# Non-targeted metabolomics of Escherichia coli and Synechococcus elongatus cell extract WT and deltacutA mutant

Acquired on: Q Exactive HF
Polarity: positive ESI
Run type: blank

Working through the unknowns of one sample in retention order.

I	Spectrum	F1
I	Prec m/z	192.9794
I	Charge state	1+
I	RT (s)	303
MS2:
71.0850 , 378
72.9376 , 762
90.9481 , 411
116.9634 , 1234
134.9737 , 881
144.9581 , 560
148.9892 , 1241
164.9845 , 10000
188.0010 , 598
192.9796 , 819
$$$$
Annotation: Likely inorganic or metal-containing ion. (p = 0.80)

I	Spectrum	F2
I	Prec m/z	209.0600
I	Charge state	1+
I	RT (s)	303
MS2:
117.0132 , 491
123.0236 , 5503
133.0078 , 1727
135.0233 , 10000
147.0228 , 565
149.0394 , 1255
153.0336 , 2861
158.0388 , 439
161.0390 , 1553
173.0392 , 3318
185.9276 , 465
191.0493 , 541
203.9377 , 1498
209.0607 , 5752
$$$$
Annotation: Neutral losses: 2 H2O to 173.0392, C2H4O2 to 149.0394. Candidate ion formulas, none certain: C14H9O2+, score 0.90. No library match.

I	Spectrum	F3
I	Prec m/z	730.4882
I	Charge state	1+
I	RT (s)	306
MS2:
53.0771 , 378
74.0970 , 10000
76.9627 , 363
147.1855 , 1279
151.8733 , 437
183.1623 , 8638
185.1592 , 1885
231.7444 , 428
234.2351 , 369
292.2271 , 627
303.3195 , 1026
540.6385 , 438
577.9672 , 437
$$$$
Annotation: By mass alone: 74.0970 C4H12N+. Candidate ion formulas, none certain: C42H68NO9+, score 0.49. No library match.

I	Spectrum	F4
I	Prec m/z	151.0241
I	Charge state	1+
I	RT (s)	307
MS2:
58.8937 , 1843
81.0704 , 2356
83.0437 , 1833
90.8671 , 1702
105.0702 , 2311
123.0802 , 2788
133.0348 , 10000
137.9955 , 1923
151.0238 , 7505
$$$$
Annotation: No confident formula. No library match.

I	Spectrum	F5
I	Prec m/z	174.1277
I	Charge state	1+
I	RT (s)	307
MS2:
57.0342 , 485
57.0703 , 289 = C4H9+
58.9967 , 303
118.0649 , 770 = C8H8N+ loss of C4H8
132.0661 , 655
132.0807 , 2805 = C9H10N+ loss of C3H6
145.0894 , 557 = C10H11N+•
146.0813 , 402
150.9411 , 326
151.9375 , 449
159.1039 , 1014 = C11H13N+•
174.1276 , 10000 = precursor
$$$$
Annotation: [M+H]+ of C12H15N, probably 2,2,4-Trimethyl-1,2-dihydroquinoline, CC1=CC(C)(C)Nc2ccccc21. (p = 0.81).
Chance of each structure for C12H15N [M+H]+: 2,2,4-Trimethyl-1,2-dihydroquinoline, CC1=CC(C)(C)Nc2ccccc21: 81% | something else: 19%

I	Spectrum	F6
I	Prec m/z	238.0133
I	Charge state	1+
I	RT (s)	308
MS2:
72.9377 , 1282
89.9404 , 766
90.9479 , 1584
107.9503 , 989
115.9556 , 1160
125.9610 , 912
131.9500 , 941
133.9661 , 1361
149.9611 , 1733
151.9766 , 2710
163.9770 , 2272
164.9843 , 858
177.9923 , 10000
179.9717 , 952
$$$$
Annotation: Likely inorganic or metal-containing ion. (p = 0.80)

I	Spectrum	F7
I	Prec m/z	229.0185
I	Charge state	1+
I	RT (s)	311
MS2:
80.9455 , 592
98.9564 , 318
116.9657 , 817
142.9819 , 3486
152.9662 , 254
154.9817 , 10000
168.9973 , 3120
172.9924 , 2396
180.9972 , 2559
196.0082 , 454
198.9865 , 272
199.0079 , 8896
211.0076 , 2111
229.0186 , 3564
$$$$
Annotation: Neutral losses: H2O to 211.0076, CH2O to 199.0079, C2H4O2 to 168.9973. No confident formula. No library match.

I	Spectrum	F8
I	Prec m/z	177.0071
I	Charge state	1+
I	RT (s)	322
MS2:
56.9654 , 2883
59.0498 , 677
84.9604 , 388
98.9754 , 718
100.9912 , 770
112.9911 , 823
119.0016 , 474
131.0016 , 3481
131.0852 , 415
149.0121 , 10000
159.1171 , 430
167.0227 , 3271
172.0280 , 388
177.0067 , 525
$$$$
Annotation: Probably not a sample metabolite as such: calcium adduct ion, CaC4H9O5+. (p = 0.97)

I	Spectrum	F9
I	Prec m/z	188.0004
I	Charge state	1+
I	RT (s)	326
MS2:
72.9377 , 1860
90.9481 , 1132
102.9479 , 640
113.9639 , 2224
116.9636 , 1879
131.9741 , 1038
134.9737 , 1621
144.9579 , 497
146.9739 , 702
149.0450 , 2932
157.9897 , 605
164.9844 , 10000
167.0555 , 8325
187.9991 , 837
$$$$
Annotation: Likely inorganic or metal-containing ion. (p = 0.80)

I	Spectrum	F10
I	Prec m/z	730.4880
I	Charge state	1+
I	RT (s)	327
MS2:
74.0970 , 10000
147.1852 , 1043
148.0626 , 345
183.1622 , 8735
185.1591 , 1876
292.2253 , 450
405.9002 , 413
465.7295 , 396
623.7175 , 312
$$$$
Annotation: By mass alone: 74.0970 C4H12N+. Candidate ion formulas, none certain: C42H68NO9+, score 0.42. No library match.

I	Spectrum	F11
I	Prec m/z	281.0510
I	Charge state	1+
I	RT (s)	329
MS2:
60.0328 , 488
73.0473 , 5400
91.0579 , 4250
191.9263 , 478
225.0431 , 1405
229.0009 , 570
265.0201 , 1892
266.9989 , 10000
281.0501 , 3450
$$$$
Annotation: Likely siloxane background ion. (p = 0.95)

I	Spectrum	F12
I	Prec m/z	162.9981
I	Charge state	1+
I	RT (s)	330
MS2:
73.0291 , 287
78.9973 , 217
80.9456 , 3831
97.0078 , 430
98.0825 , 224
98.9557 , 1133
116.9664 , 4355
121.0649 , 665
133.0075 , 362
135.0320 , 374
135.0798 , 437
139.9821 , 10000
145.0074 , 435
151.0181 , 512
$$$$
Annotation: Likely inorganic or metal-containing ion. A better scan would help confirm this. (p = 0.78)

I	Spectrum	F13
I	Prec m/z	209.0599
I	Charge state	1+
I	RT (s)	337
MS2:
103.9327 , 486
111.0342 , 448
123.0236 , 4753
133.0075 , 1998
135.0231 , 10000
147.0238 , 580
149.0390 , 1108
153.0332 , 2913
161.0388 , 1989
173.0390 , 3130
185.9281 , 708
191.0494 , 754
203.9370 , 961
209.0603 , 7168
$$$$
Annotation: Neutral losses: 2 H2O to 173.0390, C2H4O2 to 149.0390. Candidate ion formulas, none certain: C14H9O2+, score 0.89. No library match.

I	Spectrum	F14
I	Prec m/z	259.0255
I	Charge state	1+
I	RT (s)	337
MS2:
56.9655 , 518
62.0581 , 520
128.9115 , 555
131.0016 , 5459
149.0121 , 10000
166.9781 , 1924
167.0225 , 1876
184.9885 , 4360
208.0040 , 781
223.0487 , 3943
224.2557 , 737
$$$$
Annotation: Likely metal adduct ion. (p = 0.63)

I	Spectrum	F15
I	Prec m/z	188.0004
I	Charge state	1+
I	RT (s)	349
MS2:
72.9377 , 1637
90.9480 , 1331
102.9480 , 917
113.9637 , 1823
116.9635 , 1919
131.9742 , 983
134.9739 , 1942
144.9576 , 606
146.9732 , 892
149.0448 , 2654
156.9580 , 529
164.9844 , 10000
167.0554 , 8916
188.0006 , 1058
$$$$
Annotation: Likely inorganic or metal-containing ion. (p = 0.80)
